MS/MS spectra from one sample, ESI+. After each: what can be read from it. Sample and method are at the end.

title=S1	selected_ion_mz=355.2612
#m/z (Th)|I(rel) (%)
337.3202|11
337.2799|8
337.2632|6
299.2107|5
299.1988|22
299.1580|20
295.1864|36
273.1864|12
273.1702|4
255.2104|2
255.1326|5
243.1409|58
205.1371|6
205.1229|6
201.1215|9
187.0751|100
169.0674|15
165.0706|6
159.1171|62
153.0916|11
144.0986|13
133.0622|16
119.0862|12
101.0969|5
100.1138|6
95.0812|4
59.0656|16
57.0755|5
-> Precursor loses C4H8 to 299.1988. By mass alone: 159.1171 C12H15+, 119.0862 C9H11+. RT 1.5 min.

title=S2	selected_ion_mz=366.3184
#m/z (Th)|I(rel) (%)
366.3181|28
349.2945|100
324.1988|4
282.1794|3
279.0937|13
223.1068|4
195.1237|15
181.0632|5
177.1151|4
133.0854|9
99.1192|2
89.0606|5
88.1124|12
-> Tentatively 2-[2-[2-(2-undecoxyethoxy)ethoxy]ethoxy]ethanol, CCCCCCCCCCCOCCOCCOCCOCCO or a related isomer (C19H40O5, [M+NH4]+). Estimated probability 0.54. RT 1.5 min.
Peak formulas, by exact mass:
  195.1237 = C8H19O5+
  349.2945 = C19H41O5+ (loss of NH3)
  366.3181 = precursor
Structure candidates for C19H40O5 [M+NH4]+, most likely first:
  2-[2-[2-(2-undecoxyethoxy)ethoxy]ethoxy]ethanol, CCCCCCCCCCCOCCOCCOCCOCCO (0.54)
  2-[2-[2-[2-(8-methyldecoxy)ethoxy]ethoxy]ethoxy]ethanol, CCC(C)CCCCCCCOCCOCCOCCOCCO (0.03)
  2-[2-[2-[2-(3-methyldecoxy)ethoxy]ethoxy]ethoxy]ethanol, CCCCCCCC(C)CCOCCOCCOCCOCCO (0.03)
  other (0.40)

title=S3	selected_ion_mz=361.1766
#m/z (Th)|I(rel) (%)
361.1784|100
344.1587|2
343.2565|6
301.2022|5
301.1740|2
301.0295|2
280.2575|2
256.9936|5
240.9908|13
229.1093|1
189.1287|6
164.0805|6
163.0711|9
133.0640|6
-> Ion formula C22H26NaO3+; adduct and structure open. This ion alone may not settle the call. RT 1.6 min.

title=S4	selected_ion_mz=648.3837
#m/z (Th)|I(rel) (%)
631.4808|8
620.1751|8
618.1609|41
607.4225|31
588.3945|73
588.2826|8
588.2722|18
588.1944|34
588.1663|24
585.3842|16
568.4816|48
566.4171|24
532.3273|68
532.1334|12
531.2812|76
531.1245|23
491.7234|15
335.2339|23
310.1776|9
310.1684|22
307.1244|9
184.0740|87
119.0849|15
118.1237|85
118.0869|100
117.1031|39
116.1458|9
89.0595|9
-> By mass alone: 119.0849 C9H11+, 118.1237 C6H16NO+, 118.0869 C5H12NO2+, 117.1031 C5H13N2O+, 89.0595 C4H9O2+. RT 2.1 min.

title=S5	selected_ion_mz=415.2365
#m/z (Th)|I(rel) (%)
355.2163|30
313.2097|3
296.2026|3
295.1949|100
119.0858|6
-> Ranked ion formulas (unconfirmed): C19H35N4O4S+ (88% of fragment height). Precursor loses C2H4O2 to 355.2163. By mass alone: 119.0858 C9H11+. RT 2.2 min.

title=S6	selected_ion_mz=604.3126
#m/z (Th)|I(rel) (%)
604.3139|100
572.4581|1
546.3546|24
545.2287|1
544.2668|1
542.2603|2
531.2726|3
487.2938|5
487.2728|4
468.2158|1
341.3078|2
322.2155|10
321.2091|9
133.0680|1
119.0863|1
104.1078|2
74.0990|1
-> By mass alone: 119.0863 C9H11+, 104.1078 C5H14NO+. RT 2.5 min.

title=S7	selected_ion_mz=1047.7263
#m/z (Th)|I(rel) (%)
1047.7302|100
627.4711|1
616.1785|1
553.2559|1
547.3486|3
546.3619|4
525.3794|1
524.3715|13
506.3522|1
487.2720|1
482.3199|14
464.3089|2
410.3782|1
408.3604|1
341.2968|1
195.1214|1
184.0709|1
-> Ion formula C52H109N2O14P2+; adduct and structure open. RT 2.5 min.

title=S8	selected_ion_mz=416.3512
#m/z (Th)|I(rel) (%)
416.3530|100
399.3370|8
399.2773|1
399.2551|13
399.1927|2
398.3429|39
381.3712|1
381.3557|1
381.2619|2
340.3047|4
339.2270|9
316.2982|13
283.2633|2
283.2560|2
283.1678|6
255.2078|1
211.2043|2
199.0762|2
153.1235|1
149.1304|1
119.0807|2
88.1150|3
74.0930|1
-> Ion formula C27H46NO2+; adduct and structure open. RT 3.4 min.

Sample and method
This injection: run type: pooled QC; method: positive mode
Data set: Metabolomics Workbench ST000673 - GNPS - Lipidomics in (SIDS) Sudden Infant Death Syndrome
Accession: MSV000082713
